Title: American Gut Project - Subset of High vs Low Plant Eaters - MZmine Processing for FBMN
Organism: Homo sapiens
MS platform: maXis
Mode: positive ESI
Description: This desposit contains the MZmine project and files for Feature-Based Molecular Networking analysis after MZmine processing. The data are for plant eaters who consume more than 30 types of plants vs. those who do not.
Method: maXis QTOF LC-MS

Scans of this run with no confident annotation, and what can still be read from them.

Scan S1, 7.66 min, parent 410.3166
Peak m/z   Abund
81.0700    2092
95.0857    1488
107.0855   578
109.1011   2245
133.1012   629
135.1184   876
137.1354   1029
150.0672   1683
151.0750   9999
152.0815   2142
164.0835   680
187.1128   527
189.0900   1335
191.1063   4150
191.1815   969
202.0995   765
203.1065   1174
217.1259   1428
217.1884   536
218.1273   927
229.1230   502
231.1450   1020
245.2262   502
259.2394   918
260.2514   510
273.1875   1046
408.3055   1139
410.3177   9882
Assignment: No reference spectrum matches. No confident formula. Fragments with one fitting formula: 133.1012 C10H13+, 109.1011 C8H13+, 107.0855 C8H11+, 95.0857 C7H11+, 81.0700 C6H9+.

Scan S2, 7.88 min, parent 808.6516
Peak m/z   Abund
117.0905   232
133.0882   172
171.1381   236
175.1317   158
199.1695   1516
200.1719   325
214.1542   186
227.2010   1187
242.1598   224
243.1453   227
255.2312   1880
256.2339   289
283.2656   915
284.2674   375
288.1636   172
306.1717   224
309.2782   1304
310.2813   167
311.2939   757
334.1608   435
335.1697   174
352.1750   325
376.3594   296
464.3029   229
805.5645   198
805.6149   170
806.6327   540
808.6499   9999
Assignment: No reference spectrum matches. No confident formula. Fragments with one fitting formula: 171.1381 C10H19O2+.

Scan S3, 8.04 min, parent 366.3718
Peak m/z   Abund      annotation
81.0684    377
83.0851    818        C6H11+
95.0847    538        C7H11+
97.1013    1001       C7H13+
100.0754   615        C5H10NO+
109.0994   278
111.0811   305        C7H11O+
111.1169   514        C8H15+
123.1167   439        C9H15+
125.1321   657        C9H17+
128.1081   397
135.1127   355
137.1328   406        C10H17+
139.1118   305        C9H15O+
142.1232   454        C8H16NO+
149.1317   335        C11H17+
163.1479   347        C12H19+
170.1554   302
184.1707   364
198.1841   355        C12H24NO+
226.2154   469        C14H28NO+
254.2445   490
296.2976   302
331.3349   759        C24H43+ loss of H2O + NH3
332.3440   278
349.3487   2193
350.3513   565
366.3730   9999       C24H48NO+ precursor
Assignment: The ion is C24H48NO+. Confidence 1.00.

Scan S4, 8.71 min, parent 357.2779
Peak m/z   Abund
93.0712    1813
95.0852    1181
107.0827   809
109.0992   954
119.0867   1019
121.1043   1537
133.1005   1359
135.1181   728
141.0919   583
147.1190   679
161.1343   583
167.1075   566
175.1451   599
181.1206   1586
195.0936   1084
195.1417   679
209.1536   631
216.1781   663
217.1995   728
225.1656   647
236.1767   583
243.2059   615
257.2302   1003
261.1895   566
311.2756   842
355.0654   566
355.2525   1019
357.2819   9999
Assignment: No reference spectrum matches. No confident formula. Fragments with one fitting formula: 133.1005 C10H13+, 95.0852 C7H11+.

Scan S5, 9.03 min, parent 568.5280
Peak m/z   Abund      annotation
83.0841    757
95.0844    848        C7H11+
97.1013    433        C7H13+
123.1164   524        C9H15+
242.2484   2007       C15H32NO+
243.2540   365
252.2664   921
254.2858   347
256.2635   1819       C16H34NO+
257.2663   388
266.2843   1473       C18H36N+
267.2793   465
270.2782   2262       C17H36NO+
271.2831   570
282.2725   429
284.2965   857
285.2968   657
326.3008   442
330.3033   493
490.4979   903        C33H64NO+ loss of C2H6O3
508.5070   9999       C33H66NO2+ loss of C2H4O2
509.5139   3747
548.5414   511
549.5500   565
550.5244   1920
551.5224   853
552.5397   388
566.5597   570
Assignment: Ion C35H70NO4+, likely [M+H]+ of C35H69NO4; structure open. Confidence 0.83.

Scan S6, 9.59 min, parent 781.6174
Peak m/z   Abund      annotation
283.2638   138        C18H35O2+
284.2674   86
525.3736   53         C28H54NaO7+
781.6197   9999       C44H86NaO9+ precursor
Assignment: Ion formula probably C44H86NaO9+. Confidence 0.52.
Candidates for C44H86O9 [M+Na]+, with the chance of each: CCCCCCCCCCCCCCCC(=O)OCCOCCOCCOCCOCCOCCOC(=O)CCCCCCCCCCCCCCC, p=0.30; other, p=0.70

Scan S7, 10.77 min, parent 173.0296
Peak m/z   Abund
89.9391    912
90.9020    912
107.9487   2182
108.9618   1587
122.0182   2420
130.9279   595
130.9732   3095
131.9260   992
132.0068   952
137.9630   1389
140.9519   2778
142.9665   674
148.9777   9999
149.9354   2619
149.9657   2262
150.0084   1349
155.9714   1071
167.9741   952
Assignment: Likely inorganic or metal-containing ion. Confidence 0.65.

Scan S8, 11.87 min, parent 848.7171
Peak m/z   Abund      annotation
79.0659    105
87.0459    128
95.0853    103
283.2632   9999       C18H35O2+
284.2663   2104
285.2669   103
311.2938   8608       C20H39O2+
312.2978   1644
313.2986   105
443.3737   103
459.3599   105
684.6499   111
685.6578   163
808.0096   419
848.7199   4401       C48H98NO10+ precursor
Assignment: [M+NH4]+ of C48H94O10; a weak lead is CCCCCCCCCCCCCCCCCC(=O)OCCOCCOCCOCCOCCOCCOCCOC(=O)CCCCCCCCCCCCCCC or something close to it. Confidence 0.57.
Candidates for C48H94O10 [M+NH4]+, with the chance of each: CCCCCCCCCCCCCCCCCC(=O)OCCOCCOCCOCCOCCOCCOCCOC(=O)CCCCCCCCCCCCCCC, p=0.57; other, p=0.43
